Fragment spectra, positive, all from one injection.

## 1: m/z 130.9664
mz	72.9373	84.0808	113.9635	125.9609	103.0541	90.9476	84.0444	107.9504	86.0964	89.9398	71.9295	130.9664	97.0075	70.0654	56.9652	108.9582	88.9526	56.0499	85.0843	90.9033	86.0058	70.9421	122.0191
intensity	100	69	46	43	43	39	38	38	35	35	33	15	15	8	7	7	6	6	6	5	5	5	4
Likely inorganic or metal-containing ion. Eluted at 34 s.

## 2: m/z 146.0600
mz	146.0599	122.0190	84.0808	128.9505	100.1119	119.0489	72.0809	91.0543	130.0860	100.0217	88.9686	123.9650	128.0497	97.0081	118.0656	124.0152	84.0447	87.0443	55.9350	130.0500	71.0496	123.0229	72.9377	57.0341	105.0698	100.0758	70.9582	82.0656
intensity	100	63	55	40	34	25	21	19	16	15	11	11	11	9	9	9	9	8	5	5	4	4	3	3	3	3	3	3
Best ion formula, uncertain: C9H8NO+. Some main peaks are unassigned, so the spectrum may be mixed. Eluted at 35 s.

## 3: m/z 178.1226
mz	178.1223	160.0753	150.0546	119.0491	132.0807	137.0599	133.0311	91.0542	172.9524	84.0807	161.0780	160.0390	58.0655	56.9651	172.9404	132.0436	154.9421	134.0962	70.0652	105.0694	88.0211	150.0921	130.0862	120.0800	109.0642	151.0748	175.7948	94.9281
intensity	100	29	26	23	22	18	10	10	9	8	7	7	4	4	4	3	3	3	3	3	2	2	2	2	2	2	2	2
The ion is C11H16NO+. This scan alone may not settle the call. Eluted at 35 s.

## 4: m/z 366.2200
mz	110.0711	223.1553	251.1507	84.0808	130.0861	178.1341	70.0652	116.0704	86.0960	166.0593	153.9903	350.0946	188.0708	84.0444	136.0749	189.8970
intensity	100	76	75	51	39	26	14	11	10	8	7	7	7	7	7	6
Small ions: 130.0861 C6H12NO2+, 116.0704 C5H10NO2+, 110.0711 C5H8N3+, 86.0960 C5H12N+, 84.0808 C5H10N+, 84.0444 C4H6NO+, 70.0652 C4H8N+. Commonly read as 110.0711 (histidine immonium), 84.0808 (lysine or pipecolate immonium), though other structures fit. No confident formula. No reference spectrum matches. Eluted at 36 s.

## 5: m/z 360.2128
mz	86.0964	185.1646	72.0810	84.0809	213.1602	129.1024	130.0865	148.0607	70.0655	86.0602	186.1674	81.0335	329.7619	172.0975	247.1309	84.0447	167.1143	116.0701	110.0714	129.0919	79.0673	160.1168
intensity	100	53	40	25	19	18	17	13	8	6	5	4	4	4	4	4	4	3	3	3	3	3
ion	C5H12N+	C10H21N2O+	C4H10N+	C5H10N+	C11H21N2O2+	C6H13N2O+	C6H12NO2+	C5H10NO4+	C4H8N+	C4H8NO+	-	C5H5O+	-	-	-	-	-	-	-	-	-	-
Tentatively Leu-Val-Glu, CC(C)CC(N)C(=O)NC(C(=O)NC(CCC(=O)O)C(=O)O)C(C)C or a related isomer (C16H29N3O6, [M+H]+). Eluted at 36 s.
Ranked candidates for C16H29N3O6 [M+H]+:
- Val-Ile-Glu, CCC(C)C(NC(=O)C(N)C(C)C)C(=O)NC(CCC(=O)O)C(=O)O: 6%
- Leu-Val-Glu, CC(C)CC(N)C(=O)NC(C(=O)NC(CCC(=O)O)C(=O)O)C(C)C: 4%
- Ile-Val-Glu, CCC(C)C(N)C(=O)NC(C(=O)NC(CCC(=O)O)C(=O)O)C(C)C: 4%
- other: 86%

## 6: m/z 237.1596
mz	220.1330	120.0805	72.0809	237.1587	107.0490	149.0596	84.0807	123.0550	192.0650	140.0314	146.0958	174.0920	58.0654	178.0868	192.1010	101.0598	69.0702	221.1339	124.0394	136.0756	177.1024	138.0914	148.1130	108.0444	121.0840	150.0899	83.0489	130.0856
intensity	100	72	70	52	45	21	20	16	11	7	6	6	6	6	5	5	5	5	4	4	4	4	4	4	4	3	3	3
ion	C13H18NO2+ (loss of NH3)	C8H10N+	C4H10N+	C13H21N2O2+ (precursor)	C7H7O+	C9H9O2+ (loss of C4H12N2)	C5H10N+	C6H7N2O+	-	-	C10H12N+ (loss of C3H9NO2)	C11H12NO+ (loss of C2H9NO)	C3H8N+	C10H12NO2+ (loss of C3H9N)	C11H14NO2+ (loss of C2H7N)	C5H9O2+	C5H9+	-	C6H6NO2+	C8H10NO+	C10H13N2O+ (loss of C3H8O)	C8H12NO+ (loss of C5H9NO)	-	C6H6NO+	-	-	-	-
[M+H]+ of C13H20N2O2; best candidate, uncertain: N-(4-aminobutyl)-3-(4-hydroxyphenyl)propanimidic acid, NCCCCNC(=O)CCc1ccc(O)cc1. Eluted at 36 s.
Ranked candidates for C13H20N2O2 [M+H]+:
- N-(4-aminobutyl)-3-(4-hydroxyphenyl)propanimidic acid, NCCCCNC(=O)CCc1ccc(O)cc1: 61%
- N-(4-aminobutyl)-3-(2-hydroxyphenyl)propanamide, NCCCCNC(=O)CCc1ccccc1O: 4%
- other: 35%

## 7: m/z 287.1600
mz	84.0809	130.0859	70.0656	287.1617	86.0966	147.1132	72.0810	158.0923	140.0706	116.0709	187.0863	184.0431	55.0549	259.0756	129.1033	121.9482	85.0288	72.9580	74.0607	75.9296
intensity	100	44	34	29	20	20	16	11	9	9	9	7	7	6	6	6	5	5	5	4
ion	C5H10N+	C6H12NO2+	C4H8N+	C13H23N2O5+ (precursor)	C5H12N+	C6H15N2O2+	C4H10N+	-	C7H10NO2+	C5H10NO2+	C11H11N2O+	-	C4H7+	-	-	-	C4H5O2+	-	C3H8NO+	-
C13H23N2O5+; most likely C13H22N2O5 as [M+H]+. No structure assigned. Class: Carboxylic acids and derivatives. Eluted at 37 s.

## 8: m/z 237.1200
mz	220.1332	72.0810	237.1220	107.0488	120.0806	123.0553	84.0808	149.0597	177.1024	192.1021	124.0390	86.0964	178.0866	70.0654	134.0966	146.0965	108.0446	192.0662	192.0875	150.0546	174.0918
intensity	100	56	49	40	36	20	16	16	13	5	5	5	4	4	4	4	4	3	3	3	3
Small ions: 84.0808 C5H10N+, 72.0810 C4H10N+. Commonly read as 84.0808 (lysine or pipecolate immonium), though other structures fit. No confident formula. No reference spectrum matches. Eluted at 38 s.

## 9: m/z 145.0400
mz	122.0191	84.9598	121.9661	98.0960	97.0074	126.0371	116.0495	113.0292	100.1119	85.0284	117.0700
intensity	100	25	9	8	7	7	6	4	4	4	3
No confident formula. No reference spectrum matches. Eluted at 38 s.

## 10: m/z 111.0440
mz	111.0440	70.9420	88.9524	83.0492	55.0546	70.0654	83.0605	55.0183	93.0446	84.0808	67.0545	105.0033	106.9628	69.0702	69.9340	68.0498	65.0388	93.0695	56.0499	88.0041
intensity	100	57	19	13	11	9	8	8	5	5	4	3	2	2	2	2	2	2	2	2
Precursor loses CO to 83.0492. Small ions: 83.0492 C5H7O+, 67.0545 C5H7+, 55.0546 C4H7+, 55.0183 C3H3O+. No confident formula. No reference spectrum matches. Eluted at 38 s.

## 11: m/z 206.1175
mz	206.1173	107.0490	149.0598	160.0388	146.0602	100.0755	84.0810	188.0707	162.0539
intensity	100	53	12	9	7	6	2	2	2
ion	C12H16NO2+ (precursor)	C7H7O+ (loss of C5H9NO)	C9H9O2+ (loss of C3H7N)	-	C9H8NO+ (loss of C3H8O)	C5H10NO+	C5H10N+	-	-
C12H16NO2+; most likely C12H15NO2 as [M+H]+. No structure assigned. Eluted at 39 s.
Ranked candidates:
- N-cyclopropyl-3-(4-hydroxyphenyl)propanamide, O=C(CCc1ccc(O)cc1)NC1CC1 as [M+H]+: 43%
- O=C(CCc1ccc(O)cc1)NCCCO as [M+H-H2O]+ (in silico): 3%
- other: 54%

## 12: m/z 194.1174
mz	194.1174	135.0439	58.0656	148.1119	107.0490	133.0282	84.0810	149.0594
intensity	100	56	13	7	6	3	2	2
ion	C11H16NO2+ (precursor)	C8H7O2+ (loss of C3H9N)	C3H8N+	C10H14N+ (loss of CH2O2)	C7H7O+ (loss of C4H9NO)	-	-	-
Tentatively (4-carboxyphenyl)methyl-trimethylazanium, C[N+](C)(C)Cc1ccc(C(=O)O)cc1 or a related isomer (C11H16NO2, [M]+). Eluted at 39 s.
Ranked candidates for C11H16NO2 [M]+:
- (4-carboxyphenyl)methyl-trimethylazanium, C[N+](C)(C)Cc1ccc(C(=O)O)cc1: 49%
- (3-carboxyphenyl)methyl-trimethylazanium, C[N+](C)(C)Cc1cccc(C(=O)O)c1: 6%
- other: 45%

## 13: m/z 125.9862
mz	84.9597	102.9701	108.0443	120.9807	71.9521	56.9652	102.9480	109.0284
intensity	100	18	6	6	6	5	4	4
Reads as calcium adduct ion (CaC3H4NO2+). Eluted at 39 s.

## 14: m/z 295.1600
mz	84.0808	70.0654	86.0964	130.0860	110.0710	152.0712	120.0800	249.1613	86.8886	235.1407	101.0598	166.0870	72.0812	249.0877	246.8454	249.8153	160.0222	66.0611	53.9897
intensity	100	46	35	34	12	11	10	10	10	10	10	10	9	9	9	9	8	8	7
Small ions: 130.0860 C6H12NO2+, 110.0710 C5H8N3+, 86.0964 C5H12N+, 84.0808 C5H10N+, 72.0812 C4H10N+, 70.0654 C4H8N+. Commonly read as 86.0964 (leucine or isoleucine immonium), 84.0808 (lysine or pipecolate immonium), 70.0654 (proline immonium), though other structures fit. No confident formula. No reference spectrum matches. Eluted at 39 s.

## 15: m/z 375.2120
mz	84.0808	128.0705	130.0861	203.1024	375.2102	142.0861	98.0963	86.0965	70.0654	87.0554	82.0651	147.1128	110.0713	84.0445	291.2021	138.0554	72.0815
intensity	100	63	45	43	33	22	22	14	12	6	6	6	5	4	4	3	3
ion	C5H10N+	C6H10NO2+	C6H12NO2+	C8H15N2O4+	C17H31N2O7+ (precursor)	C7H12NO2+	C6H12N+	C5H12N+	C4H8N+	C3H7N2O+	C5H8N+	C6H15N2O2+	-	C4H6NO+	-	-	-
Best ion formula, uncertain: C17H31N2O7+. This ion alone may not settle the call. Eluted at 40 s.

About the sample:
Sample origin: Mus musculus
Instrument: Q Exactive
Study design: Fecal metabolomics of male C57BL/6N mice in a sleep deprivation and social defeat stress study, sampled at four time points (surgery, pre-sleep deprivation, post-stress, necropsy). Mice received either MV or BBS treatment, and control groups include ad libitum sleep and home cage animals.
Sample metadata: method: C18 reverse phase, positive mode, Q Exactive; time: post stress; treatment: BBS (control); strain: C57BL/6N; extract: methanol-water (1:1); material: stool; sleep: sleep deprivation; latitude and longitude as deposited: 42.06 N, 87.67 W
Project: ONR Primary - Stool
